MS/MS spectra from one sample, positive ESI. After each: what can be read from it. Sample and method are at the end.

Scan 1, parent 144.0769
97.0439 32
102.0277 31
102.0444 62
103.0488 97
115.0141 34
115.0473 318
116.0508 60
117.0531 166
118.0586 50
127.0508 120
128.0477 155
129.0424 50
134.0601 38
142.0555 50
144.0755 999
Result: Fragments with one fitting formula: 117.0531 C5H9O3+. Retention 100 s.

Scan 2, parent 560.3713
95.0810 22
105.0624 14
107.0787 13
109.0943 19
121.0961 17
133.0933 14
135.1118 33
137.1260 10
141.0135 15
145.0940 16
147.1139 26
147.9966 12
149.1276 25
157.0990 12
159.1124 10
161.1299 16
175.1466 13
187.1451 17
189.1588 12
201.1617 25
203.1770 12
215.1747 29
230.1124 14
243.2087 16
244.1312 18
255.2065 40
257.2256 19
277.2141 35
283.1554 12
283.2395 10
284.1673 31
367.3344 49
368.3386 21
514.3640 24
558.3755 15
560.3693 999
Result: Precursor loses CH2O2 to 514.3640. Fragments with one fitting formula: 145.0940 C6H13N2O2+, 107.0787 C3H11N2O2+. Ranked ion formulas (unconfirmed): C27H56NNaO7P+ (score 0.11, explains 92%). Retention 343 s.

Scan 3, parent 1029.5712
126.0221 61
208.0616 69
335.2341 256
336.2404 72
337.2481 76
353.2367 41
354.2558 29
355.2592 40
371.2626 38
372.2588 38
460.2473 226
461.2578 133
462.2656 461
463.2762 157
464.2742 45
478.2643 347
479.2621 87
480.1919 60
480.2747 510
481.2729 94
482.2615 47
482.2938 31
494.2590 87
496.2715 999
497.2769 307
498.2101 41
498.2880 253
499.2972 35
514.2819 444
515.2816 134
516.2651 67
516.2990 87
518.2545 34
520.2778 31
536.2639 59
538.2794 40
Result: Ion formula probably C52H87N2O14S2+. What was isolated is the M+2 isotope of that ion. Retention 243 s.

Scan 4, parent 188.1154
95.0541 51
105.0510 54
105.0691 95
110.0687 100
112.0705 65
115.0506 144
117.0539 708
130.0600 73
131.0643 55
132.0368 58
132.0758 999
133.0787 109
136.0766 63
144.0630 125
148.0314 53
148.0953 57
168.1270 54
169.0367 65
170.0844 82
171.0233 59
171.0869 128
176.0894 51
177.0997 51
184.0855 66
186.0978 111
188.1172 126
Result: Precursor loses NH3 to 171.0869. Ranked ion formulas (unconfirmed): C9H15N3Na+ (score 0.20, explains 63%). Retention 210 s.

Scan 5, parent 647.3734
120.0762 570
126.0168 81
126.0380 42
147.1158 101 C11H15+
149.0770 49
161.1339 37
163.0992 46
163.1430 38
166.0828 999
167.0802 104
175.1415 40
177.1246 89 C12H17O+
187.1464 55 C14H19+
201.1597 81 C15H21+
208.0531 52
208.0701 66
213.1577 38
215.1763 85 C16H23+
217.0246 55
217.1595 39
229.1441 40
229.1985 59
234.0665 44
254.1960 59
257.1868 40
271.1870 40 C15H27O4+
302.1410 108
321.2476 46
337.1050 44 C20H17O5+
339.2737 76
340.2612 37
382.2162 47
397.3078 48 C27H41O2+
464.2802 207
465.2813 64
629.3623 206 C36H53O9+ loss of H2O
Result: Ion formula probably C36H55O10+. A better scan would help confirm this. Retention 290 s.
Possible structures for C36H54O10 [M+H]+ (probability): CC1(C)CCC2(C(=O)O)CCC3(C)C(=CCC4C5(C)CCC(OC6OC(C(=O)O)C(O)C(O)C6O)C(C)(C=O)C5CCC43C)C2C1 (0.23); CC1(C)CCC2(C(=O)O)CCC3(C)C(=CCC4C5(C)CCC(OC6OC7C(O)C(=O)OC7C6O)C(C)(CO)C5CCC43C)C2C1O (0.04); none of these (0.73)

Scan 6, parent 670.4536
135.1114 34
141.0142 43
143.1023 36
147.1114 30
149.1275 51
157.1193 27
159.1133 24
161.1292 70 C12H17+
163.1434 51
175.1453 82 C13H19+
189.1615 101 C14H21+
201.1618 102 C15H21+
203.1751 69 C15H23+
215.1772 126 C16H23+
217.1914 40
223.1668 59 C14H23O2+
229.1918 53 C17H25+
237.1818 59 C15H25O2+
243.2094 84 C18H27+
257.2248 82 C19H29+
263.1951 29
265.2141 45 C17H29O2+
277.2144 52 C18H29O2+
279.2268 30
291.2318 46 C19H31O2+
305.2485 39
331.2596 39
359.2950 54 C24H39O2+
381.3123 57
399.3239 290 C27H43O2+
400.3265 86
439.3588 24
441.3708 999 C30H49O2+
442.3734 327
443.3786 51
499.3743 82
Result: Likely formula C36H60O10 ([M+NH4]+, ion C36H64NO10+). Another ion of the same compound would help confirm this. Retention 406 s.

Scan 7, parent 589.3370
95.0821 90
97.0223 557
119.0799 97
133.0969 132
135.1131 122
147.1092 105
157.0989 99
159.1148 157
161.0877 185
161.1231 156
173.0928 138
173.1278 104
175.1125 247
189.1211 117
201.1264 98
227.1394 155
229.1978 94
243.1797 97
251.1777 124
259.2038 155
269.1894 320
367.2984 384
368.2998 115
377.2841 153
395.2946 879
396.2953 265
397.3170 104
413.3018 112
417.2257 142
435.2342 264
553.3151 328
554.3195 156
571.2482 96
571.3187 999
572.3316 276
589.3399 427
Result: Precursor loses H2O to 571.3187, 2 H2O to 553.3151, C6H8O6 to 413.3018. Retention 355 s.

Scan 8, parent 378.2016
102.0494 57
116.0339 38
116.0634 267
120.0765 37
132.0988 80 C6H14NO2+
136.0711 999 C3H10N3O3+
137.0723 108
139.0462 43
141.1002 38
157.0569 41
174.0903 73 C11H12NO+
175.0777 55
176.1086 35
181.0533 117
182.0388 73
192.1021 92 C11H14NO2+
193.0958 103 C10H13N2O2+
197.1221 105
198.0928 53
199.0729 60 C13H11O2+
200.0548 50 C8H10NO5+
201.1059 40
201.1225 43 C9H17N2O3+
213.1167 54
217.0763 140
235.1386 137
236.1397 51
237.0743 49 C12H13O5+
237.1206 455 C12H17N2O3+
238.1219 54
243.1291 35
247.1303 50 C15H19O3+
253.1224 51 C17H17O2+
265.1111 53
279.1364 78
280.1318 39
Result: Tentatively Tyr-Val-Pro, CC(C)C(NC(=O)C(N)Cc1ccc(O)cc1)C(=O)N1CCCC1C(=O)O or a related isomer (C19H27N3O5, [M+H]+). A better scan would help confirm this. Retention 67 s.
Possible structures for C19H27N3O5 [M+H]+ (probability): Tyr-Val-Pro, CC(C)C(NC(=O)C(N)Cc1ccc(O)cc1)C(=O)N1CCCC1C(=O)O (0.68); none of these (0.32)

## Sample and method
Source given for the study: animalia
Instrument: maXis
Preparation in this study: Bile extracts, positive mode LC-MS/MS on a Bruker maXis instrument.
Material: bile
Method: positive mode LC-MS/MS, maXis
Dataset: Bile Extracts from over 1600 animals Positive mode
